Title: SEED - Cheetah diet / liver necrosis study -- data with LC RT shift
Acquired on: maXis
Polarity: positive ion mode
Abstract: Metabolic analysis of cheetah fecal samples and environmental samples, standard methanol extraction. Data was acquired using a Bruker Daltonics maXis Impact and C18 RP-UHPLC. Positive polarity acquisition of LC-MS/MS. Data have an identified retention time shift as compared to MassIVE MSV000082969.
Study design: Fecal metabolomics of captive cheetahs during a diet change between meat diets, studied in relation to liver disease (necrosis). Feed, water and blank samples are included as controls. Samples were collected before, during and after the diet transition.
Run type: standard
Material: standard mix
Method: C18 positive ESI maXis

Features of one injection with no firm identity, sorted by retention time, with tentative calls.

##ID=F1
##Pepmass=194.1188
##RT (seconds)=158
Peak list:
mass=99.0043 intensity=6
mass=107.0496 intensity=95 annotation=C7H7O+
mass=108.0537 intensity=10
mass=135.0449 intensity=100 annotation=C8H7O2+
mass=136.0462 intensity=5
mass=150.0158 intensity=6
mass=194.1158 intensity=8 annotation=C11H16NO2+ (precursor)
END
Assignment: Ion formula probably C11H16NO2+. Estimated probability 0.79.

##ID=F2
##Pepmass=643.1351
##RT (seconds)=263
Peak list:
mass=144.0791 intensity=5 annotation=C8H11NNa+
mass=333.0629 intensity=100
mass=334.0696 intensity=20
mass=602.0284 intensity=13
mass=604.3335 intensity=14
mass=622.0226 intensity=6
END
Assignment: Ion formula probably C24H28N8NaO8S2+. Estimated probability 0.79.

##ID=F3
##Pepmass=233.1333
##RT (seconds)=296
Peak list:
mass=91.0552 intensity=29 annotation=C7H7+
mass=105.0702 intensity=32 annotation=C8H9+
mass=117.0713 intensity=30
mass=155.0857 intensity=29 annotation=C12H11+
mass=178.0793 intensity=30
mass=191.0866 intensity=68
mass=192.0911 intensity=19
mass=203.0862 intensity=67 annotation=C16H11+
mass=204.0936 intensity=62 annotation=C16H12+•
mass=205.1012 intensity=54 annotation=C16H13+
mass=217.1013 intensity=25 annotation=C17H13+
mass=218.1091 intensity=100 annotation=C17H14+•
mass=219.1113 intensity=17
mass=233.1330 intensity=53 annotation=C18H17+ (precursor)
END
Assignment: Ion formula probably C18H17+. The call may need more than this one scan. Estimated probability 0.61.

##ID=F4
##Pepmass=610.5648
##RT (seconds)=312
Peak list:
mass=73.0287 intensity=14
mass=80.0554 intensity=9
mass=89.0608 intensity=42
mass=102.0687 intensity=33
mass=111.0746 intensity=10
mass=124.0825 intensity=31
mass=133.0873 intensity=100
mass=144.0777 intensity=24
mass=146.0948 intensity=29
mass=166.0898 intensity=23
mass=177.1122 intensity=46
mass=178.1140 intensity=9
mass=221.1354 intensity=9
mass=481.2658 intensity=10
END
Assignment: Low-mass fragments fit 73.0287 C3H5O2+.

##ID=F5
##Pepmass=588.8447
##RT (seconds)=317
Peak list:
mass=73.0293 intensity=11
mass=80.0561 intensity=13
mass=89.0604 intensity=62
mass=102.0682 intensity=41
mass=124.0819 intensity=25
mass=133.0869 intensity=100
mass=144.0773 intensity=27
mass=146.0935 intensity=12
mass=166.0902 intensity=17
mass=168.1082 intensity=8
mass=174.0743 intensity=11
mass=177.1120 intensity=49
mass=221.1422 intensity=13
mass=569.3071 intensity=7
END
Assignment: Low-mass fragments fit 89.0604 C4H9O2+.

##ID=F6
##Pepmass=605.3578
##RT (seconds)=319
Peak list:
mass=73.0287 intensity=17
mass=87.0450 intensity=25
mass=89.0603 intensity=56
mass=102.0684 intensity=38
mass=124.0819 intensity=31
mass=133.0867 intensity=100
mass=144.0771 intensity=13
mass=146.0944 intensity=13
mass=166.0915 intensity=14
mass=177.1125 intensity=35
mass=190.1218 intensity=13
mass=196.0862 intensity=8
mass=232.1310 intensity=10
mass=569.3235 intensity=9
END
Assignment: Low-mass fragments fit 133.0867 C6H13O3+, 89.0603 C4H9O2+, 73.0287 C3H5O2+.

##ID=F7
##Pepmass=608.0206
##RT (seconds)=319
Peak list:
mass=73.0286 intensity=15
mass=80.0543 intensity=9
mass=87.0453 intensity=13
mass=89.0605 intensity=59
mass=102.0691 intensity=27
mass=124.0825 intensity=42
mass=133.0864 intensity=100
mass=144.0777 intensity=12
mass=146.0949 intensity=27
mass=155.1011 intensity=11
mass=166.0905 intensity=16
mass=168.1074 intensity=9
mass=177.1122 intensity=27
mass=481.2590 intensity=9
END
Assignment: Low-mass fragments fit 133.0864 C6H13O3+, 89.0605 C4H9O2+, 73.0286 C3H5O2+.
